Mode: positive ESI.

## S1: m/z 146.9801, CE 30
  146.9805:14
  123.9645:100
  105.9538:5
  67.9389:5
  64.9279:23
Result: Likely magnesium adduct ion: MgC2H4N2O2Cl+. Elutes at 13.9 min.

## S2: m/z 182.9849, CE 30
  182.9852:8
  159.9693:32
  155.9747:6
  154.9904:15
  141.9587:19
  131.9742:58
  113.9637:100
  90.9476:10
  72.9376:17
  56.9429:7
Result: Likely inorganic or metal-containing ion. Elutes at 14.0 min.

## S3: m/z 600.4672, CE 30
  600.4681:35 = C30H66NO10+ precursor
  583.4417:17 = C30H63O10+ (loss of NH3)
  141.1637:14 = C10H21+
  133.0858:37
  89.0598:100 = C4H9O2+
  87.0442:16 = C4H7O2+
  85.1013:48 = C6H13+
  71.0860:46 = C5H11+
  59.0498:24 = C3H7O+
  57.0705:36 = C4H9+
Result: Tentatively CCCCCCCCCCOCC(C)OCC(C)OCCOCCOCCOCCOCCOCCOCCO or a related isomer (C30H62O10, [M+NH4]+). Likely class: Organooxygen compounds. Elutes at 14.0 min.
Chance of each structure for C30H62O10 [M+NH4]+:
- CCCCCCCCCCOCC(C)OCC(C)OCCOCCOCCOCCOCCOCCOCCO (0.66)
- Polidocanol, CCCCCCCCCCCCOCCOCCOCCOCCOCCOCCOCCOCCOCCO (0.07)
- something else (0.27)

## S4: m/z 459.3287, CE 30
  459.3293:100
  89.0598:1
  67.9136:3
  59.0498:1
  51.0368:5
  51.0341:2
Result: Composition C23H48NaO7+; not identified further. Another ion of the same compound would help confirm this. Elutes at 14.1 min.

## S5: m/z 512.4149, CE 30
  495.3898:37 = C26H55O8+ (loss of NH3)
  273.2427:20 = C16H33O3+
  141.1638:17 = C10H21+
  133.0859:50
  89.0598:100 = C4H9O2+
  85.1014:67 = C6H13+
  73.0289:25 = C3H5O2+
  71.0861:63 = C5H11+
  59.0498:27 = C3H7O+
  57.0705:44 = C4H9+
Result: Tentatively Dodecylheptaglycol, CCCCCCCCCCCCOCCOCCOCCOCCOCCOCCOCCO or a related isomer (C26H54O8, [M+NH4]+). Likely class: Organooxygen compounds. Elutes at 14.1 min.
Chance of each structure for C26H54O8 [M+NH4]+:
- Dodecylheptaglycol, CCCCCCCCCCCCOCCOCCOCCOCCOCCOCCOCCO (0.51)
- something else (0.49)

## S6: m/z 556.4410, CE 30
  556.4437:28 = C28H62NO9+ precursor
  539.4153:22 = C28H59O9+ (loss of NH3)
  283.1753:15 = C12H27O7+
  177.1122:15 = C8H17O4+
  133.0859:39
  89.0598:100 = C4H9O2+
  85.1014:41 = C6H13+
  71.0860:40 = C5H11+
  59.0498:34 = C3H7O+
  57.0705:29 = C4H9+
Result: Tentatively Octaethylene glycol monododecyl ether, CCCCCCCCCCCCOCCOCCOCCOCCOCCOCCOCCOCCO or a related isomer (C28H58O9, [M+NH4]+). Likely class: Organooxygen compounds. Elutes at 14.1 min.
Chance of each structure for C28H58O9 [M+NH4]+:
- Octaethylene glycol monododecyl ether, CCCCCCCCCCCCOCCOCCOCCOCCOCCOCCOCCOCCO (0.43)
- something else (0.57)

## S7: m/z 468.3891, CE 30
  451.3636:32 = C24H51O7+ (loss of NH3)
  283.1754:19 = C12H27O7+
  177.1122:18
  133.0859:27
  89.0598:100
  85.1014:46 = C6H13+
  73.0289:28 = C3H5O2+
  71.0860:44 = C5H11+
  59.0498:18 = C3H7O+
  57.0705:34 = C4H9+
Result: Tentatively Hexaethylene glycol monododecyl ether, CCCCCCCCCCCCOCCOCCOCCOCCOCCOCCO or a related isomer (C24H50O7, [M+NH4]+). Likely class: Organooxygen compounds. The spectrum may be mixed. Elutes at 14.1 min.
Chance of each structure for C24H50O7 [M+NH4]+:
- Hexaethylene glycol monododecyl ether, CCCCCCCCCCCCOCCOCCOCCOCCOCCOCCO (0.53)
- something else (0.47)

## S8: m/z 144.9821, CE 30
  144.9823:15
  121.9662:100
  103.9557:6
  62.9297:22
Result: Likely inorganic or metal-containing ion. Elutes at 14.1 min.

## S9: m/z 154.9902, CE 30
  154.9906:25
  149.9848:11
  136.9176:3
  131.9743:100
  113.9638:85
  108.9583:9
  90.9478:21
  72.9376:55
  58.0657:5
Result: Likely inorganic or metal-containing ion. Elutes at 14.2 min.

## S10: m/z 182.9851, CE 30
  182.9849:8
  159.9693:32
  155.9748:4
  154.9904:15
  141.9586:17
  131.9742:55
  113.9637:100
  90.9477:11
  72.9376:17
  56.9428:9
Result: Likely inorganic or metal-containing ion. Elutes at 14.3 min.

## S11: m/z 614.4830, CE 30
  614.4852:36 = C31H68NO10+ precursor
  177.1121:19 = C8H17O4+
  141.1637:17 = C10H21+
  133.0859:33
  89.0598:100 = C4H9O2+
  87.0441:22 = C4H7O2+
  85.1014:84 = C6H13+
  71.0860:86 = C5H11+
  59.0498:47 = C3H7O+
  57.0705:61 = C4H9+
Result: Tentatively CCCCCCCCCCOCC(C)OCC(C)OCC(C)OCCOCCOCCOCCOCCOCCO or a related isomer (C31H64O10, [M+NH4]+). Likely class: Organooxygen compounds. Elutes at 14.4 min.
Chance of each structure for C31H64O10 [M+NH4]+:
- CCCCCCCCCCOCC(C)OCC(C)OCC(C)OCCOCCOCCOCCOCCOCCO (0.60)
- CCCCCCCCCCCCCOCCOCCOCCOCCOCCOCCOCCOCCOCCO (0.06)
- something else (0.34)

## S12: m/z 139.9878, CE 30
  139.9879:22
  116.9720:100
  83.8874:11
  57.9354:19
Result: Likely inorganic or metal-containing ion. This scan alone may not settle the call. Elutes at 14.4 min.

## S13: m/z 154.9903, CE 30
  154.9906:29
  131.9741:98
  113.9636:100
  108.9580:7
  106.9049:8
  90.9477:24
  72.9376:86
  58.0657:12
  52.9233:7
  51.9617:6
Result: Likely inorganic or metal-containing ion. Elutes at 14.5 min.

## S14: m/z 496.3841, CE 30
  141.1638:23 = C10H21+
  133.0862:23
  117.0910:23 = C6H13O2+
  103.0390:39 = C4H7O3+
  101.0595:24 = C5H9O2+
  89.0598:32 = C4H9O2+
  85.1013:100 = C6H13+
  71.0860:98 = C5H11+
  59.0498:88 = C3H7O+
  57.0705:90 = C4H9+
Result: Tentative composition C25H54NO8+. Elutes at 14.5 min.

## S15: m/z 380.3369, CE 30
  363.3107:88 = C20H43O5+ (loss of NH3)
  223.1536:40 = C10H23O5+
  195.1219:34 = C8H19O5+
  147.1016:20 = C7H15O3+
  141.1638:19 = C10H21+
  89.0598:96
  85.1013:100 = C6H13+
  71.0860:100 = C5H11+
  59.0497:47 = C3H7O+
  57.0705:82 = C4H9+
Result: Tentatively 2-[2-[2-[2-(5-methylundecoxy)ethoxy]ethoxy]ethoxy]ethanol, CCCCCCC(C)CCCCOCCOCCOCCOCCO or a related isomer (C20H42O5, [M+NH4]+). Likely class: Organooxygen compounds. Elutes at 14.5 min.

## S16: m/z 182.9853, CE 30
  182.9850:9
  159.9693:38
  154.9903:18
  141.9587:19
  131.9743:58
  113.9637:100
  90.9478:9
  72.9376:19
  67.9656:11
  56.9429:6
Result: Likely inorganic or metal-containing ion. Elutes at 14.5 min.

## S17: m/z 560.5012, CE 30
  560.5018:100 = C34H67NNaO3+ precursor
  542.4925:3 = C34H65NNaO2+ (loss of H2O)
  280.2640:1 = C18H34NO+
  262.2528:7 = C18H32N+
  117.0910:1 = C6H13O2+
  89.0599:1
  87.0442:1 = C4H7O2+
  67.9573:2
  67.9532:2
  59.0498:6 = C3H7O+
Result: Probably Cer 34:1;O2, C34H67NO3, as [M+Na]+. Another ion of the same compound would help confirm this. Elutes at 14.6 min.

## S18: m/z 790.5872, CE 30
  790.5869:24 = C39H84NO14+ precursor
  133.0859:27
  117.0910:28 = C6H13O2+
  89.0598:48 = C4H9O2+
  87.0441:22 = C4H7O2+
  85.1014:33 = C6H13+
  71.0860:35 = C5H11+
  59.0497:100 = C3H7O+
  57.0705:30 = C4H9+
  57.0341:14 = C3H5O+
Result: C39H84NO14+; most likely C39H80O14 as [M+NH4]+. No structure assigned. Elutes at 14.6 min.
Chance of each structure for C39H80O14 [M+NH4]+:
- CCCCCCCCCCOCC(C)OCC(C)OCC(C)OCCOCCOCCOCCOCCOCCOCCOCCOCCOCCO (in silico) (0.15)
- CCCCCCCCCCCCCOCCOCCOCCOCCOCCOCCOCCOCCOCCOCCOCCOCCOCCO (0.03)
- something else (0.82)

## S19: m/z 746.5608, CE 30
  746.5620:46 = C37H80NO13+ precursor
  133.0859:29
  117.0909:28 = C6H13O2+
  89.0598:55 = C4H9O2+
  87.0441:23 = C4H7O2+
  85.1013:61 = C6H13+
  71.0860:61 = C5H11+
  59.0497:100 = C3H7O+
  57.0705:47 = C4H9+
  57.0341:14 = C3H5O+
Result: C37H80NO13+; most likely C37H76O13 as [M+NH4]+. No structure assigned. Elutes at 14.6 min.
Chance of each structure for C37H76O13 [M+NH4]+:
- CCCCCCCCCCOCC(C)OCC(C)OCC(C)OCCOCCOCCOCCOCCOCCOCCOCCOCCO (in silico) (0.18)
- something else (0.82)

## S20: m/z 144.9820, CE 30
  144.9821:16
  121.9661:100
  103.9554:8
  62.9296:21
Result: Likely inorganic or metal-containing ion. Elutes at 14.6 min.

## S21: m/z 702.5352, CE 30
  702.5365:69 = C35H76NO12+ precursor
  177.1122:17 = C8H17O4+
  133.0859:38
  117.0910:29 = C6H13O2+
  89.0598:65 = C4H9O2+
  87.0442:25 = C4H7O2+
  85.1014:77 = C6H13+
  71.0861:79 = C5H11+
  59.0498:100 = C3H7O+
  57.0705:63 = C4H9+
Result: C35H76NO12+; most likely C35H72O12 as [M+NH4]+. No structure assigned. Likely class: Organooxygen compounds. Elutes at 14.6 min.
Chance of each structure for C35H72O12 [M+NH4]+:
- CCCCCCCCCCOCC(C)OCC(C)OCC(C)OCCOCCOCCOCCOCCOCCOCCOCCO (in silico) (0.15)
- CCCCCCCCCCCCCOCCOCCOCCOCCOCCOCCOCCOCCOCCOCCOCCO (0.04)
- something else (0.81)

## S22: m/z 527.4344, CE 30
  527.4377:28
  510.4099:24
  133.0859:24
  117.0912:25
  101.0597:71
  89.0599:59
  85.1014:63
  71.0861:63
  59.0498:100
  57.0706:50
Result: C27H60NO8+; most likely C27H56O8 as [M+NH4]+. No structure assigned. The selected precursor is its M+1 isotope peak. Elutes at 14.8 min.

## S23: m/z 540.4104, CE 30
  540.4087:55 = C27H58NO9+ precursor
  311.2946:54
  265.2729:27
  256.2634:47 = C16H34NO+
  89.0598:28 = C4H9O2+
  85.1014:100 = C6H13+
  73.0289:56 = C3H5O2+
  71.0861:93 = C5H11+
  59.0498:87 = C3H7O+
  57.0705:73 = C4H9+
Result: Tentative composition C27H58NO9+. Elutes at 14.8 min.

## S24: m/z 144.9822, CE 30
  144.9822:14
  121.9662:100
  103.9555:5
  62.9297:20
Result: Likely inorganic or metal-containing ion. Elutes at 14.9 min.

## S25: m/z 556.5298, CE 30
  556.5301:100 = C34H70NO4+ precursor
  300.2902:40 = C18H38NO2+
  283.2635:51 = C18H35O2+
  233.1749:9 = C12H25O4+
  175.1330:12 = C9H19O3+
  117.0911:25 = C6H13O2+
  115.0754:12 = C6H11O2+
  87.0443:9 = C4H7O2+
  59.0498:78 = C3H7O+
  57.0342:11 = C3H5O+
Result: Tentative composition C34H70NO4+. The spectrum may be mixed. Elutes at 15.0 min.
Chance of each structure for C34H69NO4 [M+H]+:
- CCCCCCCCCCCCCCCC(=O)OCCN(CCCCCCCCCCCC)CCOCCO (in silico) (0.11)
- something else (0.89)

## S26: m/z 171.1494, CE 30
  171.1491:99 = C9H19N2O+ precursor
  89.0710:100 = C3H9N2O+ (loss of C6H10)
  83.0856:23 = C6H11+ (loss of C3H8N2O)
  79.9131:4
  72.0449:69 = C3H6NO+ (loss of C6H13N)
  70.0116:10
  55.0550:6 = C4H7+
Result: C9H19N2O+; most likely C9H18N2O as [M+H]+. No structure assigned. Elutes at 15.0 min.
Chance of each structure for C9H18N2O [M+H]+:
- 3-Cyclohexyl-1,1-dimethylurea, CN(C)C(=O)NC1CCCCC1 (0.28)
- something else (0.72)

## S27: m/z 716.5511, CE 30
  716.5521:19 = C36H78NO12+ precursor
  133.0859:19
  117.0910:26 = C6H13O2+
  89.0598:38 = C4H9O2+
  87.0442:22 = C4H7O2+
  85.1014:19 = C6H13+
  71.0861:18 = C5H11+
  59.0498:100 = C3H7O+
  57.0705:13 = C4H9+
  57.0341:14 = C3H5O+
Result: C36H78NO12+; most likely C36H74O12 as [M+NH4]+. No structure assigned. Elutes at 15.0 min.
Chance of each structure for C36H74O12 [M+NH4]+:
- CCCCCCCCCCOCC(C)OCC(C)OCC(C)OCC(C)OCCOCCOCCOCCOCCOCCOCCO (in silico) (0.15)
- something else (0.85)

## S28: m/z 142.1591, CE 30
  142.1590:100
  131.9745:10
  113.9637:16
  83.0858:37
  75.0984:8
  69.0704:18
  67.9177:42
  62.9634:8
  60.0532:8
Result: Composition C9H20N+; not identified further. Elutes at 15.1 min.

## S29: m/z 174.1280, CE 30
  174.1277:100 = C12H16N+ precursor
  159.1041:5 = C11H13N+•
  132.0807:21 = C9H10N+ (loss of C3H6)
  118.0647:4 = C8H8N+ (loss of C4H8)
Result: Tentatively 2,2,4-Trimethyl-1,2-dihydroquinoline, CC1=CC(C)(C)Nc2ccccc21 (C12H15N, [M+H]+). Elutes at 15.1 min.
Chance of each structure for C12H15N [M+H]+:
- 2,2,4-Trimethyl-1,2-dihydroquinoline, CC1=CC(C)(C)Nc2ccccc21 (0.58)
- something else (0.42)

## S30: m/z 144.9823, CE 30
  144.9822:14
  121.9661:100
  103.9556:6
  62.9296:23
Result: Likely inorganic or metal-containing ion. Elutes at 15.1 min.

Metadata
Instrument: Thermo Scientific Q Exactive Plus
